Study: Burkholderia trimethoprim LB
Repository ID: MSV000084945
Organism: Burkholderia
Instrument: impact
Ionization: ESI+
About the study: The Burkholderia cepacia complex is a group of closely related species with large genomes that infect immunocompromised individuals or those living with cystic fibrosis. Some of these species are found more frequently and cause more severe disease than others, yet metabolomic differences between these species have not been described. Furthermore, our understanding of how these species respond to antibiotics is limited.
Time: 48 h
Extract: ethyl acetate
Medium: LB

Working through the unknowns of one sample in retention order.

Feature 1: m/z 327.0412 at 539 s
256.099 2
257.107 5 C18H13N2+
277.052 5 C17H10ClN2+
278.055 1
291.068 10 C18H12ClN2+
292.076 23
293.077 5
294.073 4
327.045 100 C18H13Cl2N2+ precursor
Assignment: Best ion formula, uncertain: C18H13Cl2N2+.

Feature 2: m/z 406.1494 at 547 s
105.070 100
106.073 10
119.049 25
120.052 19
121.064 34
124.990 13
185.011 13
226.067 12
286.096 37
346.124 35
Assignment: Low-mass fragments fit 105.070 C8H9+.

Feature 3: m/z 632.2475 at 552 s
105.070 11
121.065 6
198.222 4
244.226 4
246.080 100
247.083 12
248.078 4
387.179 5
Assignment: Candidate ion formulas, none certain: C35H38NO10+ 0.13. Low-mass fragments fit 105.070 C8H9+.

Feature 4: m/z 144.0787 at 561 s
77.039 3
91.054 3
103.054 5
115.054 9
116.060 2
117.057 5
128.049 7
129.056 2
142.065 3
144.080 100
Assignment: Low-mass fragments fit 128.049 C9H6N+, 91.054 C7H7+, 77.039 C6H5+.

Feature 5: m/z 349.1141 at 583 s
144.044 3
162.054 100 C9H8NO2+
163.058 10
188.070 13 C11H10NO2+
349.118 19 C20H17N2O4+ precursor
Assignment: Tentatively CC(c1c(O)c2ccccc2[nH]c1=O)c1c(O)c2ccccc2[nH]c1=O (C20H16N2O4, [M+H]+).
Chance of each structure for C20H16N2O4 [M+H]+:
- CC(c1c(O)c2ccccc2[nH]c1=O)c1c(O)c2ccccc2[nH]c1=O 62%
- none of these 38%

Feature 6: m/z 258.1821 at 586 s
130.065 1 C9H8N+
144.080 6 C10H10N+
145.087 2
172.075 1
173.083 36
174.087 7
186.091 9 C12H12NO+ (*CCc1[nH]c2ccccc2c(=O)c1C)
187.097 3
256.168 8
258.185 100 C17H24NO+ precursor
Assignment: [M+H]+ of C17H23NO, probably HMHQ, CCCCCCCc1[nH]c2ccccc2c(=O)c1C. Class: Quinolines and derivatives.
Chance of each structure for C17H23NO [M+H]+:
- HMHQ, CCCCCCCc1[nH]c2ccccc2c(=O)c1C 83%
- none of these 17%

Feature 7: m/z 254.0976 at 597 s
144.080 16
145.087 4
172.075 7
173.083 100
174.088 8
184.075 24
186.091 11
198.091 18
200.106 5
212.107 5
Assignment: Candidate ion formulas, none certain: C16H13FNO+ 0.40.

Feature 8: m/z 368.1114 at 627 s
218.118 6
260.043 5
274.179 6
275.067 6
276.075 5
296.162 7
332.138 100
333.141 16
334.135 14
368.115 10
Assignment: Candidate ion formulas, none certain: C18H18ClF3N3+ 0.31.

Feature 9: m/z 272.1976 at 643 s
144.080 3 C10H10N+
159.067 1
173.083 28
174.087 4
186.091 6 C12H12NO+
187.097 2
226.252 14
227.256 2
270.184 2
272.200 100 C18H26NO+ precursor
Assignment: [M+H]+ of C18H25NO; a weak lead is 3-methyl-2-octyl-1H-quinolin-4-one, CCCCCCCCc1[nH]c2ccccc2c(=O)c1C or something close to it. Class: Quinolines and derivatives.
Chance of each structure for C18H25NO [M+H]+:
- 3-methyl-2-octyl-1H-quinolin-4-one, CCCCCCCCc1[nH]c2ccccc2c(=O)c1C 42%
- 3-methyl-2-(3-methylheptyl)-1H-quinolin-4-one, CCCCC(C)CCc1[nH]c2ccccc2c(=O)c1C 6%
- 2-methyl-3-octyl-1H-quinolin-4-one, CCCCCCCCc1c(C)[nH]c2ccccc2c1=O 4%
- 1-methyl-2-octylquinolin-4-one, CCCCCCCCc1cc(=O)c2ccccc2n1C 4%
- none of these 44%

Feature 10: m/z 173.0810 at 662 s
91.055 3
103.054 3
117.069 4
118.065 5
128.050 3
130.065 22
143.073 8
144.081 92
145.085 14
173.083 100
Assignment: Low-mass fragments fit 118.065 C8H8N+.

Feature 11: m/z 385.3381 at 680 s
84.081 78 C5H10N+
85.084 4
85.101 2
95.086 3
129.102 22 C6H13N2O+
130.086 32 C6H12NO2+
131.089 2
147.112 9 C6H15N2O2+
367.331 2
385.342 100 C22H45N2O3+ precursor
Assignment: Likely Lys-C16:0, CCCCCCCCCCCCCCCC(=O)NC(CCCCN)C(=O)O or a close isomer (C22H44N2O3, [M+H]+). Class: Carboxylic acids and derivatives.
Chance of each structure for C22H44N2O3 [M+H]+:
- Lys-C16:0, CCCCCCCCCCCCCCCC(=O)NC(CCCCN)C(=O)O 76%
- 2-amino-6-(hexadecanoylamino)hexanoic acid, CCCCCCCCCCCCCCCC(=O)NCCCCC(N)C(=O)O 4%
- none of these 20%

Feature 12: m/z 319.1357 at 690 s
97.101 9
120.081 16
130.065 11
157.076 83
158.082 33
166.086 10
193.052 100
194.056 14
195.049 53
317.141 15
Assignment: Low-mass fragments fit 120.081 C8H10N+, 97.101 C7H13+.

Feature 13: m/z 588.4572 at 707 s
95.086 5 C7H11+
97.101 4 C7H13+
109.102 4 C8H13+
266.284 97 C18H36N+
267.287 19
312.289 100 C19H38NO2+
313.292 18
Assignment: Tentatively HMNQ, CCCCCCCCCc1[nH]c2ccccc2c(=O)c1C (C19H27NO, [2M+NH4]+). Class: Quinolines and derivatives. This ion alone may not settle the call.

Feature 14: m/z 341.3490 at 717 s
86.096 59 C5H12N+
95.085 4 C7H11+
341.351 100 C21H45N2O+ precursor
Assignment: Ion formula C21H45N2O+; adduct and structure open.

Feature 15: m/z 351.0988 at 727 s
97.101 12 C7H13+
155.060 11 C10H7N2+
156.067 26
164.026 38 C9H7ClN+
191.036 29 C10H8ClN2+
192.044 23
227.013 100 C10H9Cl2N2+
228.016 10
229.010 43
351.101 14 C18H21Cl2N2O+ precursor
Assignment: Best ion formula, uncertain: C18H21Cl2N2O+.
